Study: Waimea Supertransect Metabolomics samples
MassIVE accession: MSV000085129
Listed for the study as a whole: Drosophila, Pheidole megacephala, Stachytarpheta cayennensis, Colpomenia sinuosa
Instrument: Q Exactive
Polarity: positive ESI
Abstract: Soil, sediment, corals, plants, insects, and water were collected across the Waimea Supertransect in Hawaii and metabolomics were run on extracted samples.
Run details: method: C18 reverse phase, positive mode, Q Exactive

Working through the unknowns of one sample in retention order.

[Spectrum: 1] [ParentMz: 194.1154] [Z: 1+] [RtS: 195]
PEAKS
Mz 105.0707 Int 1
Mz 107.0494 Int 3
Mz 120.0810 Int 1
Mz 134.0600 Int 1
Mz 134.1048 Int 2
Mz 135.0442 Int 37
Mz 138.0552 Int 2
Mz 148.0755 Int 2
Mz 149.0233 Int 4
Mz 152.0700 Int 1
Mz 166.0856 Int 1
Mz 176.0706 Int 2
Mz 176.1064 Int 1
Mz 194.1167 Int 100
Ion formula C9H17NNaO2+; adduct and structure open. This ion alone may not settle the call.

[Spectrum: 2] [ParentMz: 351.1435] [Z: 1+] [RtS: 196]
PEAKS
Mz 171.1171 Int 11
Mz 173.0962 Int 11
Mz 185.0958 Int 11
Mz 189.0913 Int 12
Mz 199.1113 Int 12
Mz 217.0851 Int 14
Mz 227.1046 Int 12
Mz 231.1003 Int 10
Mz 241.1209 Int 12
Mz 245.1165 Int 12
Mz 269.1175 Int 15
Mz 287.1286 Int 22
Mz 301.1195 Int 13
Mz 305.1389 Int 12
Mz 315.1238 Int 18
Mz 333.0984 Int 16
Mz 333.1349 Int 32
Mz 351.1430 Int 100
Tentative composition C18H23O7+. Confidence 0.89.
Fragment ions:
  m/z 171.1171 C13H15+
  m/z 173.0962 C12H13O+
  m/z 185.0958 C13H13O+
  m/z 189.0913 C12H13O2+
  m/z 199.1113 C14H15O+
  m/z 269.1175 C17H17O3+ loss of CH6O4
  m/z 287.1286 C17H19O4+ loss of CH2O2 + H2O
  m/z 305.1389 C17H21O5+ loss of CH2O2
  m/z 315.1238 C18H19O5+ loss of 2 H2O
  m/z 333.1349 C18H21O6+ loss of H2O
  m/z 351.1430 C18H23O7+ (precursor)

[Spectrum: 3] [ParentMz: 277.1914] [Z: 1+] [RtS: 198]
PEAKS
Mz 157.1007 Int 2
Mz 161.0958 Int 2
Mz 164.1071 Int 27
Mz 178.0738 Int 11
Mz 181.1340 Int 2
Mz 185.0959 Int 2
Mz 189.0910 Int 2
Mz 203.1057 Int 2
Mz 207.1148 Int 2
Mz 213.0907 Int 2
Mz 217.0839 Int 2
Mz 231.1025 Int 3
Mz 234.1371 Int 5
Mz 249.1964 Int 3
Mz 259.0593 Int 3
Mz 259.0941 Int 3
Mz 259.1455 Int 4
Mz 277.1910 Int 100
Mass differences fit CO to 249.1964. Tentative formulas, best first: C16H25N2O2+ (54% of fragment height). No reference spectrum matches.

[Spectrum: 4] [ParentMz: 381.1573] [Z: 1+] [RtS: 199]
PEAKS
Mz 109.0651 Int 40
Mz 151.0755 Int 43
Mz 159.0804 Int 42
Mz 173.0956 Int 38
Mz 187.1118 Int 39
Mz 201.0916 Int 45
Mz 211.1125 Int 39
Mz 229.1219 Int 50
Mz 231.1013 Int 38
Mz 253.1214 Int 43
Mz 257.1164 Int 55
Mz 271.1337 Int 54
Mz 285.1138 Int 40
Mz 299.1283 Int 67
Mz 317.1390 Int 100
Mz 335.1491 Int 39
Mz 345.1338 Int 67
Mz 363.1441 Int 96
Likely calcium adduct ion: CaC13H31N3O5S+. Confidence 0.74.

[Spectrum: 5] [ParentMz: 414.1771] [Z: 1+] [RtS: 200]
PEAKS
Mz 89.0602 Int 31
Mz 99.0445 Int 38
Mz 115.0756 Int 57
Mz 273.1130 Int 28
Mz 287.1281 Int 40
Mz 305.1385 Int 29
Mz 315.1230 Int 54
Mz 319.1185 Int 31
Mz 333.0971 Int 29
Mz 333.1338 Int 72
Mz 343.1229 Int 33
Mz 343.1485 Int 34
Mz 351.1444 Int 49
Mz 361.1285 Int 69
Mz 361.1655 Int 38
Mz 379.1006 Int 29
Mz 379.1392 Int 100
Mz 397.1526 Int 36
Ion C19H28NO9+, likely [M+NH4]+ of C19H24O9; structure open. A better scan would help confirm this. Confidence 0.92.
Fragment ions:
  m/z 89.0602 C4H9O2+
  m/z 99.0445 C5H7O2+
  m/z 115.0756 C6H11O2+
  m/z 273.1130 C16H17O4+
  m/z 287.1281 C17H19O4+
  m/z 305.1385 C17H21O5+
  m/z 315.1230 C18H19O5+ loss of CH9NO4
  m/z 319.1185 C17H19O6+ loss of C2H9NO3
  m/z 333.0971 C17H17O7+ loss of C2H11NO2
  m/z 333.1338 C18H21O6+ loss of CH7NO3
  m/z 351.1444 C18H23O7+ loss of CH5NO2
  m/z 361.1285 C19H21O7+ loss of 2 H2O + NH3
  m/z 379.1392 C19H23O8+ loss of H2O + NH3
  m/z 397.1526 C19H25O9+ loss of NH3

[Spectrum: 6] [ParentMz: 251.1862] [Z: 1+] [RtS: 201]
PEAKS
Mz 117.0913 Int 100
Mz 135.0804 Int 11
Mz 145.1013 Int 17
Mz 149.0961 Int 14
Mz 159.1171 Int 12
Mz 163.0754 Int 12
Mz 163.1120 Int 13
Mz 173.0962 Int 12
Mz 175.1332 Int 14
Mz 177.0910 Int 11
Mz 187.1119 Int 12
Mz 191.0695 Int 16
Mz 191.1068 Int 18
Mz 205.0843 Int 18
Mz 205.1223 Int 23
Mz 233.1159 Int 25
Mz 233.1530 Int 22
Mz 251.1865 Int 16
Ion C12H27O5+, likely [M+H]+ of C12H26O5; structure open.

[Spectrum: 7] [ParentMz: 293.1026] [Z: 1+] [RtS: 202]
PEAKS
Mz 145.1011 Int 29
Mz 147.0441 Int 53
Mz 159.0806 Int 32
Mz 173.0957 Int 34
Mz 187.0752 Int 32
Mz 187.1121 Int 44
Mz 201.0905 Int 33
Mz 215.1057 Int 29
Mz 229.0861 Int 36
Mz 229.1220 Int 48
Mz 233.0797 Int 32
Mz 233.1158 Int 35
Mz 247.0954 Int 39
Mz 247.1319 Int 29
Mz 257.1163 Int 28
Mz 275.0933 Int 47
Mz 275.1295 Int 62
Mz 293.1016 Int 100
Likely calcium adduct ion: CaC12H22O4Na+. Confidence 0.56.

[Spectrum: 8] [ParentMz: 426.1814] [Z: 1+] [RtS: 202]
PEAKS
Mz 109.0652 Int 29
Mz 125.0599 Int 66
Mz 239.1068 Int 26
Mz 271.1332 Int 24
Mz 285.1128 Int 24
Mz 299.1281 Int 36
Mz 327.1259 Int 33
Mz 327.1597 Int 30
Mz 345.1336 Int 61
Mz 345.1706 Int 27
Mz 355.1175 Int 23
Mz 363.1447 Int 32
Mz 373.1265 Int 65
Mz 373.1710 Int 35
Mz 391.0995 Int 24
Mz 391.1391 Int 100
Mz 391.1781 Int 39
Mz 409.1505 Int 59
By mass alone: 109.0652 C7H9O+. No formula scored well. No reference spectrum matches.

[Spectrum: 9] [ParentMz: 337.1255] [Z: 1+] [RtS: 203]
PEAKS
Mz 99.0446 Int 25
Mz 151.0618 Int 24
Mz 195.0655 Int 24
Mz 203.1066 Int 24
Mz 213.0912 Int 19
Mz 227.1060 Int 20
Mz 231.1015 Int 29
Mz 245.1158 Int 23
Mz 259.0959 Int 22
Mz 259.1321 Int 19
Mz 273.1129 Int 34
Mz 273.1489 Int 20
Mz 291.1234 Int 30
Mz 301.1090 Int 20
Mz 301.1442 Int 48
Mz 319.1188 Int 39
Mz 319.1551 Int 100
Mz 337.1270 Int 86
By mass alone: 99.0446 C5H7O2+. No formula scored well. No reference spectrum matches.

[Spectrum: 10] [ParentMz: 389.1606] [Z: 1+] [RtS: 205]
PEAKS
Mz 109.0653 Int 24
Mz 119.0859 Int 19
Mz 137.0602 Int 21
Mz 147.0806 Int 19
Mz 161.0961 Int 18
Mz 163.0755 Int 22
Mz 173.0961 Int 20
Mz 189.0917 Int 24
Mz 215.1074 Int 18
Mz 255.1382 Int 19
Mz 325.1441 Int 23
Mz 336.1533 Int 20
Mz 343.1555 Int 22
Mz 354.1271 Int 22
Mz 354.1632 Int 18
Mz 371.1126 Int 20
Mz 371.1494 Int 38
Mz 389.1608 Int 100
Tentative composition C21H25O7+. Confidence 0.68.
Fragment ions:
  m/z 109.0653 C7H9O+
  m/z 119.0859 C9H11+
  m/z 137.0602 C8H9O2+
  m/z 147.0806 C10H11O+
  m/z 161.0961 C11H13O+
  m/z 163.0755 C10H11O2+
  m/z 173.0961 C12H13O+
  m/z 189.0917 C12H13O2+
  m/z 215.1074 C14H15O2+
  m/z 255.1382 C17H19O2+
  m/z 325.1441 C20H21O4+ loss of CH2O2 + H2O
  m/z 343.1555 C20H23O5+ loss of CH2O2
  m/z 371.1494 C21H23O6+ loss of H2O
  m/z 389.1608 C21H25O7+ (precursor)

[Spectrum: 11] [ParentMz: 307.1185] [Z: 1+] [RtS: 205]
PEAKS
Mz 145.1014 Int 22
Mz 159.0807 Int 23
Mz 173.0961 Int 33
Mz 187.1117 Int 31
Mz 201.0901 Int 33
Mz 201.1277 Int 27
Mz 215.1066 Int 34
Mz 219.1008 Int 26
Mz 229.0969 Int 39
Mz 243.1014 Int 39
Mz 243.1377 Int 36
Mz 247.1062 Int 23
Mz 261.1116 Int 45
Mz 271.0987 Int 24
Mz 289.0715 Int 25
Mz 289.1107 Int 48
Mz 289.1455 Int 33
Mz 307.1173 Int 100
Tentative composition C16H19O6+. Confidence 0.62.
Fragment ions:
  m/z 145.1014 C11H13+
  m/z 159.0807 C11H11O+
  m/z 173.0961 C12H13O+
  m/z 187.1117 C13H15O+
  m/z 201.1277 C14H17O+
  m/z 215.1066 C14H15O2+ loss of C2H4O4
  m/z 243.1014 C15H15O3+ loss of CH2O2 + H2O
  m/z 261.1116 C15H17O4+ loss of CH2O2
  m/z 271.0987 C16H15O4+ loss of 2 H2O
  m/z 307.1173 C16H19O6+ (precursor)

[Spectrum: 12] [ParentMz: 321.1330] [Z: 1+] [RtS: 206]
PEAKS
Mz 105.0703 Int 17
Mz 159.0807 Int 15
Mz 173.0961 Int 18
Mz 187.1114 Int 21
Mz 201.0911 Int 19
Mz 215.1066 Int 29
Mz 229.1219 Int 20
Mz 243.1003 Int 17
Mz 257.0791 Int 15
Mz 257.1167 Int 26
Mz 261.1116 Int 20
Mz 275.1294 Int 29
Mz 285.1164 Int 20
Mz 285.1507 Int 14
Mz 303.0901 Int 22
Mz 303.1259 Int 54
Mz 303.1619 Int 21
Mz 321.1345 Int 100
Ion C17H21O6+, likely [M+H]+ of C17H20O6; structure open. Confidence 0.80.
Fragment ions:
  m/z 105.0703 C8H9+
  m/z 159.0807 C11H11O+
  m/z 173.0961 C12H13O+
  m/z 187.1114 C13H15O+
  m/z 201.0911 C13H13O2+
  m/z 215.1066 C14H15O2+
  m/z 229.1219 C15H17O2+ loss of C2H4O4
  m/z 257.1167 C16H17O3+ loss of CH2O2 + H2O
  m/z 261.1116 C15H17O4+ loss of C2H4O2
  m/z 275.1294 C16H19O4+ loss of CH2O2
  m/z 321.1345 C17H21O6+ (precursor)

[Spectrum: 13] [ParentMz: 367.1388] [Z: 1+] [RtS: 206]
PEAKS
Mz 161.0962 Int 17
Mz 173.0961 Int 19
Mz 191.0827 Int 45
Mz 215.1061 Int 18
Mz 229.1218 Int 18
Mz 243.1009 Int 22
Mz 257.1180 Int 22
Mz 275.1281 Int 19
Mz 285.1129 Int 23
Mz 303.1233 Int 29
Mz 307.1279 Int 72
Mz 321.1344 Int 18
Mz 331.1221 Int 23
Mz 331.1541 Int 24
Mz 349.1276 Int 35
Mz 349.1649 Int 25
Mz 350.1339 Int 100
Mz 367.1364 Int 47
Ion C18H23O8+, likely [M+H]+ of C18H22O8; structure open. A better scan would help confirm this. Confidence 0.76.
Fragment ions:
  m/z 161.0962 C11H13O+
  m/z 173.0961 C12H13O+
  m/z 229.1218 C15H17O2+
  m/z 257.1180 C16H17O3+
  m/z 275.1281 C16H19O4+ loss of C2H4O4
  m/z 285.1129 C17H17O4+ loss of CH6O4
  m/z 303.1233 C17H19O5+ loss of CH2O2 + H2O
  m/z 321.1344 C17H21O6+ loss of CH2O2
  m/z 349.1276 C18H21O7+ loss of H2O
  m/z 367.1364 C18H23O8+ (precursor)

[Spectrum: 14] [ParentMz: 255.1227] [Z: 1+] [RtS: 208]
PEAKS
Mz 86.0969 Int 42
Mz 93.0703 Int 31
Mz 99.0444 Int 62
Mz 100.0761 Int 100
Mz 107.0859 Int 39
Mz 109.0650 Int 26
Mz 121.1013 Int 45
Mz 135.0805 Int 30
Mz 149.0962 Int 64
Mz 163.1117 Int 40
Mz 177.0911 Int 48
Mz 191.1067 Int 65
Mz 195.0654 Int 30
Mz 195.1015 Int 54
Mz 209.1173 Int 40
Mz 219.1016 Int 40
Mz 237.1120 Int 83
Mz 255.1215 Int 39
Mass differences fit H2O to 237.1120, 2 H2O to 219.1016, C2H4O2 to 195.1015, CH2O2 + H2O to 191.1067. By mass alone: 121.1013 C9H13+, 107.0859 C8H11+, 100.0761 C5H10NO+, 99.0444 C5H7O2+, 93.0703 C7H9+, 86.0969 C5H12N+. No formula scored well. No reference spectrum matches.

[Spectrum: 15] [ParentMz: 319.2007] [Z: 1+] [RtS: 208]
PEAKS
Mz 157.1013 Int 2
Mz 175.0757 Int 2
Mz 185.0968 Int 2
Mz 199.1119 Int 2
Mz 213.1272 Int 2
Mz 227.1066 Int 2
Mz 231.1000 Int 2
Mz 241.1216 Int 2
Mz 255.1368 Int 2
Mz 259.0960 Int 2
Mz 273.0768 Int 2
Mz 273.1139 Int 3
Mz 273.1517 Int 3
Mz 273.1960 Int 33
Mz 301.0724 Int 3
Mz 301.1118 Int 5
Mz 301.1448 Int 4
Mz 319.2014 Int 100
Mass differences fit CH2O2 to 273.1960. Tentative formulas, best first: C18H27N2O3+ (45% of fragment height). If right, neutral C18H26N2O3, [M+H]+. Under C18H27N2O3+: fragments: 273.1960 C17H25N2O+, 227.1066 C15H15O2+, 213.1272 C15H17O+, 199.1119 C14H15O+, 185.0968 C13H13O+, 175.0757 C11H11O2+, 157.1013 C12H13+. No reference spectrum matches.
